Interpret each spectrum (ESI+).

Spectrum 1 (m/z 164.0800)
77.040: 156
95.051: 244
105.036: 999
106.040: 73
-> Ion formula C10H11O2+; adduct and structure open. The selected precursor is its M+1 isotope peak. Observed at 271 s.

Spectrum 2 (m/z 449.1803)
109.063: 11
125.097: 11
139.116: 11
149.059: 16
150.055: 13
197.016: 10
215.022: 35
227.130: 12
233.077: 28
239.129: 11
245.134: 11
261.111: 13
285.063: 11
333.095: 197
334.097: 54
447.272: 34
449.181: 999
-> Ion formula probably C21H30NaO9+. This scan alone may not settle the call. Observed at 302 s.
Fragment ions: 449.181 precursor; 333.095 C15H18NaO7+; 285.063 C12H13O8+; 239.129 C13H19O4+; 233.077 C11H14NaO4+; 227.130 C12H19O4+; 125.097 C8H13O+

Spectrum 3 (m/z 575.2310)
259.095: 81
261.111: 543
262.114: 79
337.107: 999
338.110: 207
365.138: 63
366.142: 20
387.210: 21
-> Ion formula probably C31H36NaO9+. Observed at 285 s.

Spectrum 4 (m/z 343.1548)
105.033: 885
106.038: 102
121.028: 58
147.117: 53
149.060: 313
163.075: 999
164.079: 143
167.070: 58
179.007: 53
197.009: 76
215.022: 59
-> Tentatively Di(propylene glycol) dibenzoate, CC(COCC(C)OC(=O)c1ccccc1)OC(=O)c1ccccc1 (C20H22O5, [M+H]+). Class: Benzene and substituted derivatives. Observed at 306 s.
Fragment ions: 167.070 C9H11O3+; 163.075 C10H11O2+; 149.060 C9H9O2+; 147.117 C11H15+; 121.028 C7H5O2+; 105.033 C7H5O+
Ranked candidates for C20H22O5 [M+H]+: Di(propylene glycol) dibenzoate, CC(COCC(C)OC(=O)c1ccccc1)OC(=O)c1ccccc1: 59%; 2-(2-benzoyloxypropoxy)propyl benzoate, CC(COC(=O)c1ccccc1)OCC(C)OC(=O)c1ccccc1: 11%; 3-(3-benzoyloxypropoxy)propyl benzoate, O=C(OCCCOCCCOC(=O)c1ccccc1)c1ccccc1: 10%; 2-(1-benzoyloxypropan-2-yloxy)propyl benzoate, CC(COC(=O)c1ccccc1)OC(C)COC(=O)c1ccccc1: 9%; none of these: 11%

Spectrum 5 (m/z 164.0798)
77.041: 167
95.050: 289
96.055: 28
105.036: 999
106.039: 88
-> Ion formula probably C10H11O2+. The selected precursor is its M+1 isotope peak. Observed at 266 s.

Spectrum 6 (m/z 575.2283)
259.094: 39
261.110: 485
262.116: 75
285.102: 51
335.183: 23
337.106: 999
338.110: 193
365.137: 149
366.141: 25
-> Ion formula probably C31H36NaO9+. Observed at 295 s.

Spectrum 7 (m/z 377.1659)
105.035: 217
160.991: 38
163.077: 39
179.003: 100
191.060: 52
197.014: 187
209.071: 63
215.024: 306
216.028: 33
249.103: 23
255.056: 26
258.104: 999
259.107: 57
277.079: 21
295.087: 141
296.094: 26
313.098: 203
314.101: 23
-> Ranked ion formulas (unconfirmed): C18H25N4O3S+ 0.11. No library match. Observed at 272 s.

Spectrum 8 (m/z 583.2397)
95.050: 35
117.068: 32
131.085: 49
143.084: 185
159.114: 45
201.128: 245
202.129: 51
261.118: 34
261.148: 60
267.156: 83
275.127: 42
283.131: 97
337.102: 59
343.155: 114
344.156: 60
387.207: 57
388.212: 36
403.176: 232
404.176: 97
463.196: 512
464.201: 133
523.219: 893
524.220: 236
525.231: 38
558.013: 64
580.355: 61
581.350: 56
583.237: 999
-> Ion formula probably C26H40NaO13+. Observed at 303 s.
Fragment ions: 583.237 precursor; 403.176 C20H28NaO7+; 343.155 C18H24NaO5+; 337.102 C9H21O13+; 267.156 C13H24NaO4+

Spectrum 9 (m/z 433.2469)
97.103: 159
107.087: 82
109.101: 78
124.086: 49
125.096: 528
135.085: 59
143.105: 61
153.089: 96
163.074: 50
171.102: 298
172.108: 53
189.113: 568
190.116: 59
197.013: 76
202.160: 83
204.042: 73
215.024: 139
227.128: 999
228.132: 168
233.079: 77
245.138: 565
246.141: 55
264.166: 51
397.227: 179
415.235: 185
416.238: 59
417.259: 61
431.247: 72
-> Likely magnesium adduct ion: MgC18H39N3O5S+. Observed at 294 s.

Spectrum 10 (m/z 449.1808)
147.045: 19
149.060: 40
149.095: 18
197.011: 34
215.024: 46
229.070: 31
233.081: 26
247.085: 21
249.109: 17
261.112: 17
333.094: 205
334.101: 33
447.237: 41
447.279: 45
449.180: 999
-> Ion formula probably C21H30NaO9+. This scan alone may not settle the call. Observed at 304 s.
Fragment ions: 449.180 precursor; 333.094 C15H18NaO7+; 249.109 C12H18NaO4+; 149.060 C9H9O2+; 147.045 C9H7O2+

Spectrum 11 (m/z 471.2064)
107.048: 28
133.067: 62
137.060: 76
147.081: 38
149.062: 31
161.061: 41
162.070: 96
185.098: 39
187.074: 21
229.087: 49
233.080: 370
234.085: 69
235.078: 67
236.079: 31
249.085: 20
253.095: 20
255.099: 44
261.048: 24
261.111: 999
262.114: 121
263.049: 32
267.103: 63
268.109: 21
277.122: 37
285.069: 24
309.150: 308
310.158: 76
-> Ion formula probably C26H31O8+. This scan alone may not settle the call. Observed at 268 s.
Fragment ions: 309.150 C20H21O3+; 267.103 C17H15O3+; 261.111 C15H17O4+; 235.078 C16H11O2+; 233.080 C13H13O4+; 229.087 C14H13O3+; 161.061 C10H9O2+; 137.060 C8H9O2+

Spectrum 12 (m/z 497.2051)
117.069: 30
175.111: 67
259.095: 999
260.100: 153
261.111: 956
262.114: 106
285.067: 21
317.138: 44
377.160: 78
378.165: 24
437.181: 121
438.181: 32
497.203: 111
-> C22H34NaO11+; most likely C22H34O11 as [M+Na]+. No structure assigned. This scan alone may not settle the call. Observed at 286 s.
Fragment ions: 497.203 precursor; 317.138 C16H22NaO5+

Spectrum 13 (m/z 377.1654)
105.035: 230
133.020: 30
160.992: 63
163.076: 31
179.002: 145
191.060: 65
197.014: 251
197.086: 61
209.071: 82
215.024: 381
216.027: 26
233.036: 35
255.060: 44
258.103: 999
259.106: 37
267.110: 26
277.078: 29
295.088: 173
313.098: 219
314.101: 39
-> Ranked ion formulas (unconfirmed): C18H25N4O3S+ 0.18. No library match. Observed at 274 s.

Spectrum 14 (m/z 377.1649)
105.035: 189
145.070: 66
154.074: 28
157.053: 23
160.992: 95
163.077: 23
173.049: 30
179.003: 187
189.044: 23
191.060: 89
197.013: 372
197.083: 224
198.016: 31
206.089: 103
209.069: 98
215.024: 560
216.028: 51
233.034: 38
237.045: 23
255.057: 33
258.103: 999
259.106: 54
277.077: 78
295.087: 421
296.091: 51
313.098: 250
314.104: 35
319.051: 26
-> Ranked ion formulas (unconfirmed): C18H25N4O3S+ 0.11. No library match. Observed at 278 s.

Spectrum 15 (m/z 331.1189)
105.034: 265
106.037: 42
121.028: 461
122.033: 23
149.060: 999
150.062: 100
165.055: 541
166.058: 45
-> C18H19O6+; most likely C18H18O6 as [M+H]+. No structure assigned. Class: Benzene and substituted derivatives. This scan alone may not settle the call. Observed at 309 s.
Fragment ions: 165.055 C9H9O3+; 149.060 C9H9O2+; 121.028 C7H5O2+; 105.034 C7H5O+
Ranked candidates for C18H18O6 [M+H]+: O=C(OCCOCCOC(=O)c1ccc(O)cc1)c1ccccc1 (in silico): 15%; O=C(OCCOCCOC(=O)c1ccccc1O)c1ccccc1 (in silico): 6%; none of these: 79%

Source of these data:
Source: Homo sapiens
Instrument: maXis
Preparation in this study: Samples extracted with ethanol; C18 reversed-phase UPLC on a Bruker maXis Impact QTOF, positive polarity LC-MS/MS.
Material: skin swab
Clinical group: healthy late preterm infant
Method: C18 RP-UPLC maXis Impact positive mode
Keywords: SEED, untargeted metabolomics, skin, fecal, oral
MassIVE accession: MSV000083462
